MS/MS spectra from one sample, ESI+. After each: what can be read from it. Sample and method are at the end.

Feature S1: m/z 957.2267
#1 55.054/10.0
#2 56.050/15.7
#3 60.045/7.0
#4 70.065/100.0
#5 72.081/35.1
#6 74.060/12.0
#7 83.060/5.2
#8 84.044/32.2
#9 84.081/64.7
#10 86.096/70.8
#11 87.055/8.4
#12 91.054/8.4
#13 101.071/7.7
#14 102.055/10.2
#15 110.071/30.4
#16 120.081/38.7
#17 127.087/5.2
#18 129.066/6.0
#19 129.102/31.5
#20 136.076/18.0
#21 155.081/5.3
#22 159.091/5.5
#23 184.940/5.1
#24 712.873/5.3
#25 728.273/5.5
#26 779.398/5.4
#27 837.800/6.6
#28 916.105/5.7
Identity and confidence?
Low-mass fragments fit 159.091 C10H11N2+, 136.076 C8H10NO+, 129.102 C6H13N2O+, 129.066 C5H9N2O2+, 127.087 C6H11N2O+, 120.081 C8H10N+, 110.071 C5H8N3+, 102.055 C4H8NO2+, 101.071 C4H9N2O+, 91.054 C7H7+, 87.055 C3H7N2O+, 86.096 C5H12N+, 84.081 C5H10N+, 84.044 C4H6NO+, 83.060 C4H7N2+, 74.060 C3H8NO+, 72.081 C4H10N+, 70.065 C4H8N+, 60.045 C2H6NO+, 56.050 C3H6N+, 55.054 C4H7+. Eluted at 5.0 min.

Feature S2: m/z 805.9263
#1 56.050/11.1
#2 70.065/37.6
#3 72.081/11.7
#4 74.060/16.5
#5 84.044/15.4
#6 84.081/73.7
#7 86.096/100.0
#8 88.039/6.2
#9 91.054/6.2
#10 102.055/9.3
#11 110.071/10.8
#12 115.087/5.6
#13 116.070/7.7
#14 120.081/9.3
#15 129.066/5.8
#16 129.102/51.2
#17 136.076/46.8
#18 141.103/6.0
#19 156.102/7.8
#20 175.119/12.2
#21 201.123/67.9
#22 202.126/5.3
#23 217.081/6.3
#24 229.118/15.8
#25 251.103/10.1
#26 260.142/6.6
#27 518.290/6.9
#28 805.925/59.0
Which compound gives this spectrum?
Low-mass fragments fit 156.102 C8H14NO2+, 141.103 C7H13N2O+, 136.076 C8H10NO+, 129.102 C6H13N2O+, 129.066 C5H9N2O2+, 120.081 C8H10N+, 116.070 C5H10NO2+, 115.087 C5H11N2O+, 110.071 C5H8N3+, 102.055 C4H8NO2+, 91.054 C7H7+, 88.039 C3H6NO2+, 86.096 C5H12N+, 84.081 C5H10N+, 84.044 C4H6NO+, 74.060 C3H8NO+, 72.081 C4H10N+, 70.065 C4H8N+, 56.050 C3H6N+. Eluted at 5.1 min.

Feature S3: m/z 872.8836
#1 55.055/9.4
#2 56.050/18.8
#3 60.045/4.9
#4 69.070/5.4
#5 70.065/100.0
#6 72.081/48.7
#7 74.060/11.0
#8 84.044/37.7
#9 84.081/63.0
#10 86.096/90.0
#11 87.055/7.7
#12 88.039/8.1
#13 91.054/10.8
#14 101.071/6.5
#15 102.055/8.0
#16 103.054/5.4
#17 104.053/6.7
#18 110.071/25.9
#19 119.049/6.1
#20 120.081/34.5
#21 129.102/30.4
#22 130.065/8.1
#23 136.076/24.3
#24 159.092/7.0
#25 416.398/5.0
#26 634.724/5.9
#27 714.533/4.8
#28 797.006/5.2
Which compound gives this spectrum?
Low-mass fragments fit 159.092 C10H11N2+, 136.076 C8H10NO+, 130.065 C9H8N+, 129.102 C6H13N2O+, 120.081 C8H10N+, 110.071 C5H8N3+, 103.054 C8H7+, 102.055 C4H8NO2+, 101.071 C4H9N2O+, 91.054 C7H7+, 88.039 C3H6NO2+, 87.055 C3H7N2O+, 86.096 C5H12N+, 84.081 C5H10N+, 84.044 C4H6NO+, 74.060 C3H8NO+, 72.081 C4H10N+, 70.065 C4H8N+, 69.070 C5H9+, 56.050 C3H6N+, 55.055 C4H7+. Eluted at 5.1 min.

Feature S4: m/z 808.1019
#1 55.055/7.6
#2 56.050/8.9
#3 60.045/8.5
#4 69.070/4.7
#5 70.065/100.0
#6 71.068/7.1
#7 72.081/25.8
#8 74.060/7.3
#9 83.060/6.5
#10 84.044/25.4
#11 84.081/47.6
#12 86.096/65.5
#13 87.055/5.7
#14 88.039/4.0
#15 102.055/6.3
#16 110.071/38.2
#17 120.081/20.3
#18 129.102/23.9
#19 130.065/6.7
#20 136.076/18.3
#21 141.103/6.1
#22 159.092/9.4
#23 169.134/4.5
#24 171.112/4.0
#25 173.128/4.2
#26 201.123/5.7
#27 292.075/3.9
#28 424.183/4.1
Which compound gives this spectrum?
Low-mass fragments fit 159.092 C10H11N2+, 141.103 C7H13N2O+, 136.076 C8H10NO+, 130.065 C9H8N+, 129.102 C6H13N2O+, 120.081 C8H10N+, 110.071 C5H8N3+, 102.055 C4H8NO2+, 87.055 C3H7N2O+, 86.096 C5H12N+, 84.081 C5H10N+, 84.044 C4H6NO+, 83.060 C4H7N2+, 74.060 C3H8NO+, 72.081 C4H10N+, 70.065 C4H8N+, 60.045 C2H6NO+, 56.050 C3H6N+, 55.055 C4H7+. Eluted at 5.0 min.

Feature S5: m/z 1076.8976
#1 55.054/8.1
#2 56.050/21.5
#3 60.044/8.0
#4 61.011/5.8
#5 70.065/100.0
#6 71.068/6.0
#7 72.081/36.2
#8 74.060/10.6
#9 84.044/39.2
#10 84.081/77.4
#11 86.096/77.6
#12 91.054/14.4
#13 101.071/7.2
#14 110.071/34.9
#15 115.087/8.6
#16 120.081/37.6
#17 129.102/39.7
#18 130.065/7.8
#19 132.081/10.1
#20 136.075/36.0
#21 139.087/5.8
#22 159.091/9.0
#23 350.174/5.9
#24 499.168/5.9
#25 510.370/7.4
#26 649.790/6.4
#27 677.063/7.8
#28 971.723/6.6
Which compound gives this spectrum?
Low-mass fragments fit 159.091 C10H11N2+, 139.087 C7H11N2O+, 136.075 C8H10NO+, 132.081 C9H10N+, 130.065 C9H8N+, 129.102 C6H13N2O+, 120.081 C8H10N+, 115.087 C5H11N2O+, 110.071 C5H8N3+, 101.071 C4H9N2O+, 91.054 C7H7+, 86.096 C5H12N+, 84.081 C5H10N+, 84.044 C4H6NO+, 74.060 C3H8NO+, 72.081 C4H10N+, 70.065 C4H8N+, 60.044 C2H6NO+, 56.050 C3H6N+, 55.054 C4H7+. Eluted at 5.0 min.

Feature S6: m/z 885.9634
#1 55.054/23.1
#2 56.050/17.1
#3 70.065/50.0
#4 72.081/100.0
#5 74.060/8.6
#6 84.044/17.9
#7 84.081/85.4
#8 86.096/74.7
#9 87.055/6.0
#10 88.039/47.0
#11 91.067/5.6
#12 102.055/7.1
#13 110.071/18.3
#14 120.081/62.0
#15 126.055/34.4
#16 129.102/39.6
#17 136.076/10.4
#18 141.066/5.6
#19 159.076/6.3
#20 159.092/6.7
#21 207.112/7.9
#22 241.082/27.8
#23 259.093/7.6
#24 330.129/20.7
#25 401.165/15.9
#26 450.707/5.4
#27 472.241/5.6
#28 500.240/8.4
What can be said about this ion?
Low-mass fragments fit 159.092 C10H11N2+, 159.076 C6H11N2O3+, 141.066 C6H9N2O2+, 136.076 C8H10NO+, 129.102 C6H13N2O+, 126.055 C6H8NO2+, 120.081 C8H10N+, 110.071 C5H8N3+, 102.055 C4H8NO2+, 88.039 C3H6NO2+, 87.055 C3H7N2O+, 86.096 C5H12N+, 84.081 C5H10N+, 84.044 C4H6NO+, 74.060 C3H8NO+, 72.081 C4H10N+, 70.065 C4H8N+, 56.050 C3H6N+, 55.054 C4H7+. Eluted at 5.1 min.

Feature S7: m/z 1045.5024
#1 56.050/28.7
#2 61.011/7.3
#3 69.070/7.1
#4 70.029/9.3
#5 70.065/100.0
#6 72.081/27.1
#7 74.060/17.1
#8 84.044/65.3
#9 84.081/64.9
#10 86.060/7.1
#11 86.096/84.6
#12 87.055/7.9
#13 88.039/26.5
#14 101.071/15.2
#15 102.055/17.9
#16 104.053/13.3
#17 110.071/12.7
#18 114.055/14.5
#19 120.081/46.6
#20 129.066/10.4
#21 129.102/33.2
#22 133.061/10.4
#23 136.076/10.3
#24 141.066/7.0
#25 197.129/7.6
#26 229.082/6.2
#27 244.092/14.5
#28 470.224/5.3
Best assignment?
Low-mass fragments fit 141.066 C6H9N2O2+, 136.076 C8H10NO+, 129.102 C6H13N2O+, 129.066 C5H9N2O2+, 120.081 C8H10N+, 114.055 C5H8NO2+, 110.071 C5H8N3+, 102.055 C4H8NO2+, 101.071 C4H9N2O+, 88.039 C3H6NO2+, 87.055 C3H7N2O+, 86.096 C5H12N+, 86.060 C4H8NO+, 84.081 C5H10N+, 84.044 C4H6NO+, 74.060 C3H8NO+, 72.081 C4H10N+, 70.065 C4H8N+, 70.029 C3H4NO+, 69.070 C5H9+, 56.050 C3H6N+. Eluted at 5.2 min.

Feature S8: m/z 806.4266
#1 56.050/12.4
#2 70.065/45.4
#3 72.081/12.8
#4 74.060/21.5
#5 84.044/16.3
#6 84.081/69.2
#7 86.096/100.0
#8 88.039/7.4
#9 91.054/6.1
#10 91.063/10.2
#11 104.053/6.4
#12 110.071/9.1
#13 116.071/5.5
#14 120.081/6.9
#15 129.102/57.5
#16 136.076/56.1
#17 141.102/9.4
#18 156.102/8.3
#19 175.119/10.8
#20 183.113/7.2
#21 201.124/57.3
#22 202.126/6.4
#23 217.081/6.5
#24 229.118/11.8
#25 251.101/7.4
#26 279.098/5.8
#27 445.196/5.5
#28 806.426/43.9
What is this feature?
Low-mass fragments fit 156.102 C8H14NO2+, 141.102 C7H13N2O+, 136.076 C8H10NO+, 129.102 C6H13N2O+, 120.081 C8H10N+, 116.071 C5H10NO2+, 110.071 C5H8N3+, 91.054 C7H7+, 88.039 C3H6NO2+, 86.096 C5H12N+, 84.081 C5H10N+, 84.044 C4H6NO+, 74.060 C3H8NO+, 72.081 C4H10N+, 70.065 C4H8N+, 56.050 C3H6N+. Eluted at 5.1 min.

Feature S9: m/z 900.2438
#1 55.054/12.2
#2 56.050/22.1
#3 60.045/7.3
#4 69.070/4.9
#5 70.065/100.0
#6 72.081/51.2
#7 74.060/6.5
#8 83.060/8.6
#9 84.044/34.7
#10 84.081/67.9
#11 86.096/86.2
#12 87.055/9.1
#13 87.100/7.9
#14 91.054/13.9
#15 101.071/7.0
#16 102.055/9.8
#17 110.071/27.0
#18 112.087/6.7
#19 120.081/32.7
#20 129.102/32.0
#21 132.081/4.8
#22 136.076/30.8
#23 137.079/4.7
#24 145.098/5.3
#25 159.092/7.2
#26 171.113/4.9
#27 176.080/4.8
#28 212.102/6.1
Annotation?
Low-mass fragments fit 159.092 C10H11N2+, 145.098 C6H13N2O2+, 136.076 C8H10NO+, 129.102 C6H13N2O+, 120.081 C8H10N+, 112.087 C5H10N3+, 110.071 C5H8N3+, 102.055 C4H8NO2+, 101.071 C4H9N2O+, 91.054 C7H7+, 87.055 C3H7N2O+, 86.096 C5H12N+, 84.081 C5H10N+, 84.044 C4H6NO+, 83.060 C4H7N2+, 74.060 C3H8NO+, 72.081 C4H10N+, 70.065 C4H8N+, 60.045 C2H6NO+, 56.050 C3H6N+, 55.054 C4H7+. Eluted at 5.0 min.

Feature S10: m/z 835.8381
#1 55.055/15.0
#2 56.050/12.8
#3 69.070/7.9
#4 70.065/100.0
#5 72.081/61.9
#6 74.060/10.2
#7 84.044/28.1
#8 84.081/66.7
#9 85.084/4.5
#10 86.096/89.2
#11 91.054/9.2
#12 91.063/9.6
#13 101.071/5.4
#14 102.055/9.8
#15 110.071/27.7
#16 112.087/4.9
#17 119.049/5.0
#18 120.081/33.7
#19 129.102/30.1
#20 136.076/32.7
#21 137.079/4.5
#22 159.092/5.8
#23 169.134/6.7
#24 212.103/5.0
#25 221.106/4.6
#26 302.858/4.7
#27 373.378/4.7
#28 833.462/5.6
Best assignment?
Low-mass fragments fit 169.134 C9H17N2O+, 159.092 C10H11N2+, 136.076 C8H10NO+, 129.102 C6H13N2O+, 120.081 C8H10N+, 110.071 C5H8N3+, 102.055 C4H8NO2+, 101.071 C4H9N2O+, 91.054 C7H7+, 86.096 C5H12N+, 84.081 C5H10N+, 84.044 C4H6NO+, 74.060 C3H8NO+, 72.081 C4H10N+, 70.065 C4H8N+, 69.070 C5H9+, 56.050 C3H6N+, 55.055 C4H7+. Eluted at 5.0 min.

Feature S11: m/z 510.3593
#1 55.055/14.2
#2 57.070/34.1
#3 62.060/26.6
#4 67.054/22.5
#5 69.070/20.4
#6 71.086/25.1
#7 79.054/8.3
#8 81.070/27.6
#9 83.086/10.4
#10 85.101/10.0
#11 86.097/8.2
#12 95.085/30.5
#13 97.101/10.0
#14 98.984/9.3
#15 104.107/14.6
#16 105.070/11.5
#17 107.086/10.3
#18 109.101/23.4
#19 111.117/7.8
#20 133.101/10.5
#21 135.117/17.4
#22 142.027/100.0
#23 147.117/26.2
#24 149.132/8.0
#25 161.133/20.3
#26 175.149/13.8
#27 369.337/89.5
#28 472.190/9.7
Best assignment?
Formula candidates: C32H48NO4+ 0.34; C29H52NO4S+ 0.09. Low-mass fragments fit 161.133 C12H17+, 149.132 C11H17+, 147.117 C11H15+, 135.117 C10H15+, 133.101 C10H13+, 111.117 C8H15+, 109.101 C8H13+, 107.086 C8H11+, 105.070 C8H9+, 104.107 C5H14NO+, 97.101 C7H13+, 95.085 C7H11+, 86.097 C5H12N+, 85.101 C6H13+, 83.086 C6H11+, 81.070 C6H9+, 79.054 C6H7+, 71.086 C5H11+, 69.070 C5H9+, 67.054 C5H7+, 62.060 C2H8NO+, 57.070 C4H9+, 55.055 C4H7+. Eluted at 8.7 min.

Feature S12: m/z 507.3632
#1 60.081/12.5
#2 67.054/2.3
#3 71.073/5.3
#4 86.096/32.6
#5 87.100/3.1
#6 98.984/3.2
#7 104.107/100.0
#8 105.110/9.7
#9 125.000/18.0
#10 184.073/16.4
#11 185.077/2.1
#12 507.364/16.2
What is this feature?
Formula candidates: C25H51N2O8+ 0.13. Low-mass fragments fit 104.107 C5H14NO+, 86.096 C5H12N+, 60.081 C3H10N+. Eluted at 7.5 min.

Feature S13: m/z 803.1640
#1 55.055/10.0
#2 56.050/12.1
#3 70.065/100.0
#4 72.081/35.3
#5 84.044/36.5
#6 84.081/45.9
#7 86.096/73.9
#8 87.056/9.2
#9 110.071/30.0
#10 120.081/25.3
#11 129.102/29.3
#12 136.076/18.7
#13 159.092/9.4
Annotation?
Low-mass fragments fit 159.092 C10H11N2+, 136.076 C8H10NO+, 129.102 C6H13N2O+, 120.081 C8H10N+, 110.071 C5H8N3+, 87.056 C3H7N2O+, 86.096 C5H12N+, 84.081 C5H10N+, 84.044 C4H6NO+, 72.081 C4H10N+, 70.065 C4H8N+, 56.050 C3H6N+, 55.055 C4H7+. Eluted at 5.0 min.

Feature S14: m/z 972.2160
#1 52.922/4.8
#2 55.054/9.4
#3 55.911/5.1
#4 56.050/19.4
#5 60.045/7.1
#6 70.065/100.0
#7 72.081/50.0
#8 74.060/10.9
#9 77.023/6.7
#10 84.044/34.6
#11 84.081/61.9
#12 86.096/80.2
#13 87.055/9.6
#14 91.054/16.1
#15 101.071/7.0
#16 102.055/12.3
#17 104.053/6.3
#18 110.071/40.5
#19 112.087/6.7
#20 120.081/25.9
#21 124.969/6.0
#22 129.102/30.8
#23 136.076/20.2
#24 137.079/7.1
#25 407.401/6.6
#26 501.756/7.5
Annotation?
Low-mass fragments fit 136.076 C8H10NO+, 120.081 C8H10N+, 112.087 C5H10N3+, 110.071 C5H8N3+, 102.055 C4H8NO2+, 101.071 C4H9N2O+, 91.054 C7H7+, 87.055 C3H7N2O+, 86.096 C5H12N+, 84.081 C5H10N+, 84.044 C4H6NO+, 77.023 C2H5O3+, 74.060 C3H8NO+, 72.081 C4H10N+, 70.065 C4H8N+, 60.045 C2H6NO+, 56.050 C3H6N+, 55.054 C4H7+. Eluted at 5.0 min.

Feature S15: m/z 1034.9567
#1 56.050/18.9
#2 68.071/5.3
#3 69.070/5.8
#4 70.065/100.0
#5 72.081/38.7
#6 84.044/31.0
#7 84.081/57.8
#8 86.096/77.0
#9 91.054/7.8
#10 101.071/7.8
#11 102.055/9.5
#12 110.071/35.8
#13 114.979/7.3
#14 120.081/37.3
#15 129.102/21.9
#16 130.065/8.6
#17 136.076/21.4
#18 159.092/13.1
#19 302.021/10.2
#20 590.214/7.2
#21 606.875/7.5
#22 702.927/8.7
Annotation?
Low-mass fragments fit 159.092 C10H11N2+, 136.076 C8H10NO+, 130.065 C9H8N+, 129.102 C6H13N2O+, 120.081 C8H10N+, 110.071 C5H8N3+, 102.055 C4H8NO2+, 101.071 C4H9N2O+, 91.054 C7H7+, 86.096 C5H12N+, 84.081 C5H10N+, 84.044 C4H6NO+, 72.081 C4H10N+, 70.065 C4H8N+, 69.070 C5H9+, 56.050 C3H6N+. Eluted at 5.1 min.

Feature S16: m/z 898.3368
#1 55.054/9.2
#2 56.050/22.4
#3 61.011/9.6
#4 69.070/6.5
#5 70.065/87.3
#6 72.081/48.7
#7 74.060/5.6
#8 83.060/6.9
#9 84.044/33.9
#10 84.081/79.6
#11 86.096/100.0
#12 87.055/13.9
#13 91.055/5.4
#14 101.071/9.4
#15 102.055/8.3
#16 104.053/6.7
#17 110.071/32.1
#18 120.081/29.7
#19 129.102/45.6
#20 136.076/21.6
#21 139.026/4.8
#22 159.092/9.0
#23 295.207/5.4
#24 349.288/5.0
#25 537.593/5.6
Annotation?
Low-mass fragments fit 159.092 C10H11N2+, 136.076 C8H10NO+, 129.102 C6H13N2O+, 120.081 C8H10N+, 110.071 C5H8N3+, 102.055 C4H8NO2+, 101.071 C4H9N2O+, 91.055 C7H7+, 87.055 C3H7N2O+, 86.096 C5H12N+, 84.081 C5H10N+, 84.044 C4H6NO+, 83.060 C4H7N2+, 74.060 C3H8NO+, 72.081 C4H10N+, 70.065 C4H8N+, 69.070 C5H9+, 56.050 C3H6N+, 55.054 C4H7+. Eluted at 5.2 min.

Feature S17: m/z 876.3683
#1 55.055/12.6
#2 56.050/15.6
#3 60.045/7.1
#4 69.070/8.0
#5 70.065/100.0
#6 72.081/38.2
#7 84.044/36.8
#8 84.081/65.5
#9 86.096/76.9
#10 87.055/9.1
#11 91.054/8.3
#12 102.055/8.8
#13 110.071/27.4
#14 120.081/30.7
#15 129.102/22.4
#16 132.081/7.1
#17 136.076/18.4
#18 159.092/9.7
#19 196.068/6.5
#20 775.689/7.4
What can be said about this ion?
Low-mass fragments fit 159.092 C10H11N2+, 136.076 C8H10NO+, 132.081 C9H10N+, 129.102 C6H13N2O+, 120.081 C8H10N+, 110.071 C5H8N3+, 102.055 C4H8NO2+, 91.054 C7H7+, 87.055 C3H7N2O+, 86.096 C5H12N+, 84.081 C5H10N+, 84.044 C4H6NO+, 72.081 C4H10N+, 70.065 C4H8N+, 69.070 C5H9+, 60.045 C2H6NO+, 56.050 C3H6N+, 55.055 C4H7+. Eluted at 5.0 min.

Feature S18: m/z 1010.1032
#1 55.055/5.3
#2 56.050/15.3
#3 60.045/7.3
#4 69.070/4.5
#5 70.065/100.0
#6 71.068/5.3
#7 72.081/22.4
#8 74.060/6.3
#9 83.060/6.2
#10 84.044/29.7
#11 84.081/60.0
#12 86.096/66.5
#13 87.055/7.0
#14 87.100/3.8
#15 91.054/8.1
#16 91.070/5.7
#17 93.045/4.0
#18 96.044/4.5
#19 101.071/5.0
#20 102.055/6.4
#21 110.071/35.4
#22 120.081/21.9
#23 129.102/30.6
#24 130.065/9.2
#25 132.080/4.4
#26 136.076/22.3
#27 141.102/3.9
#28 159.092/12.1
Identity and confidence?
Low-mass fragments fit 159.092 C10H11N2+, 136.076 C8H10NO+, 130.065 C9H8N+, 129.102 C6H13N2O+, 120.081 C8H10N+, 110.071 C5H8N3+, 102.055 C4H8NO2+, 101.071 C4H9N2O+, 91.054 C7H7+, 87.055 C3H7N2O+, 86.096 C5H12N+, 84.081 C5H10N+, 84.044 C4H6NO+, 83.060 C4H7N2+, 74.060 C3H8NO+, 72.081 C4H10N+, 70.065 C4H8N+, 60.045 C2H6NO+, 56.050 C3H6N+, 55.055 C4H7+. Eluted at 5.0 min.

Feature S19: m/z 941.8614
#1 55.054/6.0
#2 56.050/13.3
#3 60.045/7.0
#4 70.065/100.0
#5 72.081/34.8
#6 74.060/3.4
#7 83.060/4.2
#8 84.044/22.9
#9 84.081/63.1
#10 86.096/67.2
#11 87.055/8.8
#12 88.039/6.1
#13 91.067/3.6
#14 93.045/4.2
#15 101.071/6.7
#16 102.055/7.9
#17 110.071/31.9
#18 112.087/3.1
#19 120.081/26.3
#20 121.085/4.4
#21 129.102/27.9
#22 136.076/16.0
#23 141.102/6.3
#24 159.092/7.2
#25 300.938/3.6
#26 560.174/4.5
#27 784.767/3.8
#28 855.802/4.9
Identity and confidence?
Low-mass fragments fit 159.092 C10H11N2+, 141.102 C7H13N2O+, 136.076 C8H10NO+, 129.102 C6H13N2O+, 120.081 C8H10N+, 110.071 C5H8N3+, 102.055 C4H8NO2+, 101.071 C4H9N2O+, 88.039 C3H6NO2+, 87.055 C3H7N2O+, 86.096 C5H12N+, 84.081 C5H10N+, 84.044 C4H6NO+, 72.081 C4H10N+, 70.065 C4H8N+, 60.045 C2H6NO+, 56.050 C3H6N+, 55.054 C4H7+. Eluted at 5.1 min.

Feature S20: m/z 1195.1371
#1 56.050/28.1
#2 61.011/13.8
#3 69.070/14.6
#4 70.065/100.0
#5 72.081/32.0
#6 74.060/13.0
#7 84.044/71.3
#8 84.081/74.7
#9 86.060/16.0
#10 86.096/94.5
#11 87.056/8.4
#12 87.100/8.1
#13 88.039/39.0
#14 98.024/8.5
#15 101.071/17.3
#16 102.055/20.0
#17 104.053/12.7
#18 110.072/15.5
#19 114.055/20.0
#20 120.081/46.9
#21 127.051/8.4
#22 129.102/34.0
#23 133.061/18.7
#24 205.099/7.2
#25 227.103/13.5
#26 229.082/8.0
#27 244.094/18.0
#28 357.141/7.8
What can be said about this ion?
Low-mass fragments fit 129.102 C6H13N2O+, 127.051 C5H7N2O2+, 120.081 C8H10N+, 114.055 C5H8NO2+, 110.072 C5H8N3+, 102.055 C4H8NO2+, 101.071 C4H9N2O+, 98.024 C4H4NO2+, 88.039 C3H6NO2+, 87.056 C3H7N2O+, 86.096 C5H12N+, 86.060 C4H8NO+, 84.081 C5H10N+, 84.044 C4H6NO+, 74.060 C3H8NO+, 72.081 C4H10N+, 70.065 C4H8N+, 69.070 C5H9+, 56.050 C3H6N+. Eluted at 5.2 min.

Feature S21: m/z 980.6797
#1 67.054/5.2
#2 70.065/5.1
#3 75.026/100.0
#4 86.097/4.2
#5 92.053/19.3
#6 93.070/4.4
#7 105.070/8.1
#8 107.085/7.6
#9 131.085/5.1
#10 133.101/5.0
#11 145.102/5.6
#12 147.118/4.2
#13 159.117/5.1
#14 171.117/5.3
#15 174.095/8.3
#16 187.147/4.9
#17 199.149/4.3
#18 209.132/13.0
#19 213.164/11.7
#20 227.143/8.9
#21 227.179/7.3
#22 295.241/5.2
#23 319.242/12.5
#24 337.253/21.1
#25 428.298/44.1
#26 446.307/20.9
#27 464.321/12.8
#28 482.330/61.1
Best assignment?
Tentatively CSCCNC(=O)CCC(C)C1CCC2C3C(O)CC4CC(O)CCC4(C)C3CC(O)C12C or a related isomer (C27H47NO4S, [2M+NH4]+). Another ion of the same compound would help confirm this. Eluted at 6.3 min.
Annotated peaks: 482.330: C27H48NO4S+; 446.307: C27H44NO2S+; 295.241: C22H31+; 227.179: C17H23+; 227.143: C16H19O+; 213.164: C16H21+; 199.149: C15H19+; 187.147: C14H19+; 174.095: C8H16NOS+; 171.117: C13H15+; 159.117: C12H15+; 147.118: C11H15+; 145.102: C11H13+; 133.101: C10H13+; 131.085: C10H11+; 107.085: C8H11+; 105.070: C8H9+; 93.070: C7H9+; 92.053: C3H10NS+; 86.097: C5H12N+; 75.026: C3H7S+; 70.065: C4H8N+; 67.054: C5H7+

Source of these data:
Source: Mus musculus
Instrument: Q Exactive
Extract: 70% methanol
Material: cecum
Title: BAAT knockout mouse metabolome
Accession: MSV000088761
